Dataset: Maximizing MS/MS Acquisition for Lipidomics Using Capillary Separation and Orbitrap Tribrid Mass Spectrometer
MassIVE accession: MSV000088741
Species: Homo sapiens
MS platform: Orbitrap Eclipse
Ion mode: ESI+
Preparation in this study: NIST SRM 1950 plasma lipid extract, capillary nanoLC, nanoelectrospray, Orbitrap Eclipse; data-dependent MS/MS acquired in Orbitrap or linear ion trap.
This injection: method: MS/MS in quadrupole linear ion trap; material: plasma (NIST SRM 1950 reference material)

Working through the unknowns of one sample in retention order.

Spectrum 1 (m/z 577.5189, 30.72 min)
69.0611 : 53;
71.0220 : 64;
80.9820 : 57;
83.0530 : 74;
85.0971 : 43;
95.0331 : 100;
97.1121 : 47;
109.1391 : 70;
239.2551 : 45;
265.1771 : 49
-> Tentative composition C37H69O4+.

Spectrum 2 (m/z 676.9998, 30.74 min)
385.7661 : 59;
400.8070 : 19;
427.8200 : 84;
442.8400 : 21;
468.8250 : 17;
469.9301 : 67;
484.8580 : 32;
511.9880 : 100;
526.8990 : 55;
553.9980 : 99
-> Likely inorganic or metal-containing ion. Estimated probability 0.65.

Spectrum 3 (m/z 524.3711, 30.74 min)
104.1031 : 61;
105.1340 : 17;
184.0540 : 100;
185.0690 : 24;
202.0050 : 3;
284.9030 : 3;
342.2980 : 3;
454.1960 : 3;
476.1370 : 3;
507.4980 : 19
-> Ion formula C26H55NO7P+; adduct and structure open. Much of the strong signal is not assigned to this ion.

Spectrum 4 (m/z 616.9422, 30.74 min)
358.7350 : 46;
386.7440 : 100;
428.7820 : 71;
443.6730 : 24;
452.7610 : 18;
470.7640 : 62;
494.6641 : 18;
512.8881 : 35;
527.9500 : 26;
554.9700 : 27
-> Likely inorganic or metal-containing ion. Estimated probability 0.65.

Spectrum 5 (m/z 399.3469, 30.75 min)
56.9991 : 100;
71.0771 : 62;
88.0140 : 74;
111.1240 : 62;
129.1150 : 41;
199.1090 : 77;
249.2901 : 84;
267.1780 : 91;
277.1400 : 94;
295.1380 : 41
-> Tentative composition C24H47O4+. A better scan would help confirm this. Much of the strong signal is not assigned to this ion.

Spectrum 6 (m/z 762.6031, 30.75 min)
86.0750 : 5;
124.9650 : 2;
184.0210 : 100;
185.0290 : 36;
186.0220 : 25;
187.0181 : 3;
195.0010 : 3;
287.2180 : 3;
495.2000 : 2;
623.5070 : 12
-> Tentative composition C42H85NO8P+. A better scan would help confirm this.

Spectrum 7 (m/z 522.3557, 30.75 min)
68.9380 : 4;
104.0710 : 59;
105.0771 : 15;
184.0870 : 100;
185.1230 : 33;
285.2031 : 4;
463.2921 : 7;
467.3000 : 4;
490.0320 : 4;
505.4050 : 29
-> Tentative composition C26H53NO7P+. Estimated probability 0.67.
Peak formulas, by exact mass: 184.0870: C13H12O+•; 104.0710: C4H10NO2+

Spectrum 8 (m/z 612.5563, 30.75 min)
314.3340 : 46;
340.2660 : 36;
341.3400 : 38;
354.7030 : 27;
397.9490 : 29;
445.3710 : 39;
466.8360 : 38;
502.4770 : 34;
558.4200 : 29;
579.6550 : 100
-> Tentative composition C37H74NO5+. Much of the strong signal is not assigned to this ion.

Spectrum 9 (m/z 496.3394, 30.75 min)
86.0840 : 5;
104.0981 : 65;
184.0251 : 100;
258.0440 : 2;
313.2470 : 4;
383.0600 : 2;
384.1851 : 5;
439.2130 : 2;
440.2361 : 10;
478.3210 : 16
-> Ion formula C24H51NO7P+; adduct and structure open. A better scan would help confirm this.

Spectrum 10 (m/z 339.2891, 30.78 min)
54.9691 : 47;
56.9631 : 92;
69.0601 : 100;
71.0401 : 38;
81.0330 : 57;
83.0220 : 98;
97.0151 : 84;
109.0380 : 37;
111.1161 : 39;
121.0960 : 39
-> No confident match or formula.

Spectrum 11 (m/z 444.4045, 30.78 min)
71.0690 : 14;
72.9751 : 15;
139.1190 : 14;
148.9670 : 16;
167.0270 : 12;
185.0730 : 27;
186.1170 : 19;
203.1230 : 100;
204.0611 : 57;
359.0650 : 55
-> Tentative composition C26H54NO4+. Much of the strong signal is not assigned to this ion.

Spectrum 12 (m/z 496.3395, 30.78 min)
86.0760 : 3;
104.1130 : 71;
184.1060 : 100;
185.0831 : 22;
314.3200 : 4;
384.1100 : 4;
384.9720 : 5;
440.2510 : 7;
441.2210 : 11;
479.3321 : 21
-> Ion formula C24H51NO7P+; adduct and structure open. A better scan would help confirm this. Much of the strong signal is not assigned to this ion.

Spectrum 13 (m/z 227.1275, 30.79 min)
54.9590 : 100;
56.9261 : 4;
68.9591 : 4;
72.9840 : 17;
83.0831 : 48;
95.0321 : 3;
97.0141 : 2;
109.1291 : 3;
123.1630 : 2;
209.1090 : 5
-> Ion formula C12H19O4+; adduct and structure open. A better scan would help confirm this. Much of the strong signal is not assigned to this ion.

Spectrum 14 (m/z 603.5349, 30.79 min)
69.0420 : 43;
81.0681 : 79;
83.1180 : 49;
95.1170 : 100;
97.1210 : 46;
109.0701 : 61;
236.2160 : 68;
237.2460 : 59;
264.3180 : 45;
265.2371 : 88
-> Tentative composition C39H71O4+.

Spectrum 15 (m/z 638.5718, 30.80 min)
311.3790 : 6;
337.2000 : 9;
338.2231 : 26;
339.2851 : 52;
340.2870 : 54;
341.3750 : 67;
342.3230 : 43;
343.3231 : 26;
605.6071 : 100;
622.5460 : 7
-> Tentative composition C39H76NO5+. Much of the strong signal is not assigned to this ion.

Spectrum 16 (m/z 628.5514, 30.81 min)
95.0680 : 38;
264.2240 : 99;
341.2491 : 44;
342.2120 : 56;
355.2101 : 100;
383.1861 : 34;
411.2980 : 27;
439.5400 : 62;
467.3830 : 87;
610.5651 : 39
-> Tentative composition C37H74NO6+.

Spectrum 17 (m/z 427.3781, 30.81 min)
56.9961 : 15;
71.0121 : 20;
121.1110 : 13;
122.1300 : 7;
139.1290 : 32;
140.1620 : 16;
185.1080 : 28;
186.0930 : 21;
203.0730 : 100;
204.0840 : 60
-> Ion formula C26H51O4+; adduct and structure open. A better scan would help confirm this. Much of the strong signal is not assigned to this ion.

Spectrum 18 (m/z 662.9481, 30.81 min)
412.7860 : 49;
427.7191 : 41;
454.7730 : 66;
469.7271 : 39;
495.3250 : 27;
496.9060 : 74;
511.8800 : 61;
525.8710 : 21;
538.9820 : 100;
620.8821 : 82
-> Likely inorganic or metal-containing ion. Estimated probability 0.65.

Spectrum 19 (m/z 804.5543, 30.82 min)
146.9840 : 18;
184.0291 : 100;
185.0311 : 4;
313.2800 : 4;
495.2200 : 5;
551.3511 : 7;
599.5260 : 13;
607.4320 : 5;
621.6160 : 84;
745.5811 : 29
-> Tentative composition C46H79NO8P+. A better scan would help confirm this.

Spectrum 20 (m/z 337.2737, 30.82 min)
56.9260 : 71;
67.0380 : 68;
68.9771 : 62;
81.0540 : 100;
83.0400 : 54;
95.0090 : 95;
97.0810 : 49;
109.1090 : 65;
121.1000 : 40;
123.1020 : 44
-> Tentative composition C21H37O3+. Much of the strong signal is not assigned to this ion.

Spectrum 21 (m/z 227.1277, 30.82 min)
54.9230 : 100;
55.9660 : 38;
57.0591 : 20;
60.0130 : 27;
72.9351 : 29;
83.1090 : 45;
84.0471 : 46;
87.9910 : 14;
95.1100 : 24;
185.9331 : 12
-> Ion formula C12H19O4+; adduct and structure open. A better scan would help confirm this. Much of the strong signal is not assigned to this ion.

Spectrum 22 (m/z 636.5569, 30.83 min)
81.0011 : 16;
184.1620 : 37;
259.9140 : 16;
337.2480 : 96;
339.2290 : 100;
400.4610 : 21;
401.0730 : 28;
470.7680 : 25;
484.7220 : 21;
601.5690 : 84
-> Tentative composition C39H74NO5+. A better scan would help confirm this. Much of the strong signal is not assigned to this ion.

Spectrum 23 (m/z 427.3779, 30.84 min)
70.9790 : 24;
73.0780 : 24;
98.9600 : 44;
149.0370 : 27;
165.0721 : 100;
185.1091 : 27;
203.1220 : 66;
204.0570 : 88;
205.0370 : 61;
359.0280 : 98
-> Tentative composition C26H51O4+. Much of the strong signal is not assigned to this ion.

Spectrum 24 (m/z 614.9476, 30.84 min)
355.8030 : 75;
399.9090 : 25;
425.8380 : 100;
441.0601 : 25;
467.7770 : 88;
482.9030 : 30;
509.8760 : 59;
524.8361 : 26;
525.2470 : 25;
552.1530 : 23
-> Likely inorganic or metal-containing ion. Estimated probability 0.65.

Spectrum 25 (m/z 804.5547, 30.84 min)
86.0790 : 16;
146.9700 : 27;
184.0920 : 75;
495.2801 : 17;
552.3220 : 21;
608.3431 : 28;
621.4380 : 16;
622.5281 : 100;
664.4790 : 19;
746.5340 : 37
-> Ion formula C46H79NO8P+; adduct and structure open. A better scan would help confirm this.

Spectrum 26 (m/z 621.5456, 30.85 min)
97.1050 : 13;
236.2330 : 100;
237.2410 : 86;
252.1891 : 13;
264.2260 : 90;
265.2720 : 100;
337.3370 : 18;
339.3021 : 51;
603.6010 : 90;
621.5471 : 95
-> Not annotated.

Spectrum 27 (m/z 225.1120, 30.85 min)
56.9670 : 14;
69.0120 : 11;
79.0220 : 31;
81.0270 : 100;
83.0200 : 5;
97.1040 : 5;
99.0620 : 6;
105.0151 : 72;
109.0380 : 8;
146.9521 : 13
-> Ion formula C12H17O4+; adduct and structure open. A better scan would help confirm this.

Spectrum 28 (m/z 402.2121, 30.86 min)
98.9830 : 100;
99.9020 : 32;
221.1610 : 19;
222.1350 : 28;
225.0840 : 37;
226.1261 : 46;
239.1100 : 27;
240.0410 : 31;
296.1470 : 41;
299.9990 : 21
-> Likely siloxane background ion. A better scan would help confirm this. Estimated probability 0.93.

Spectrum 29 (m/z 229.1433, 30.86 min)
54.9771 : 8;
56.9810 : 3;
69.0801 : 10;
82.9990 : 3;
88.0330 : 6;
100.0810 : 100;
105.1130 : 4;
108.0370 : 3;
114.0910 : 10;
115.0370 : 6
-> Tentative composition C12H21O4+. This ion alone may not settle the call. Much of the strong signal is not assigned to this ion.

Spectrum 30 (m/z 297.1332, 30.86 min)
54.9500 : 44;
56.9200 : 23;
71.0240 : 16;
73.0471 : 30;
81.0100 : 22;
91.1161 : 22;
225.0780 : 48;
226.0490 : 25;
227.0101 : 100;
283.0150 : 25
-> Unknown.

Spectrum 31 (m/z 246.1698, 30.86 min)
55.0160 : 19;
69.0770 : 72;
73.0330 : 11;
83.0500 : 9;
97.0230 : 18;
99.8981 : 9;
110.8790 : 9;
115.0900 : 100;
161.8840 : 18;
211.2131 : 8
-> Tentative composition C12H24NO4+. Much of the strong signal is not assigned to this ion.

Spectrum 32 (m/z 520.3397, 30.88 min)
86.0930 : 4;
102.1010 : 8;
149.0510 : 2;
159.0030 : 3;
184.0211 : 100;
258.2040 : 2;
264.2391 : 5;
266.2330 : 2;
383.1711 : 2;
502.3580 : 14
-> Tentative composition C26H51NO7P+. A better scan would help confirm this. Much of the strong signal is not assigned to this ion.

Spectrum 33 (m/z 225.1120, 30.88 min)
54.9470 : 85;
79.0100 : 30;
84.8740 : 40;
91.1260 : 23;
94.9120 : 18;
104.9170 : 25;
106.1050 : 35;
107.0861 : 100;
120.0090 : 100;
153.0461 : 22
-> Tentative composition C12H17O4+. Much of the strong signal is not assigned to this ion.

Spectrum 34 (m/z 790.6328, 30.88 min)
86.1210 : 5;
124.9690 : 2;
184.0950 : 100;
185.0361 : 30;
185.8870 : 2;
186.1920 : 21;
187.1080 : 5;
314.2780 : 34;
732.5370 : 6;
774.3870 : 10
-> Ion formula C44H89NO8P+; adduct and structure open.
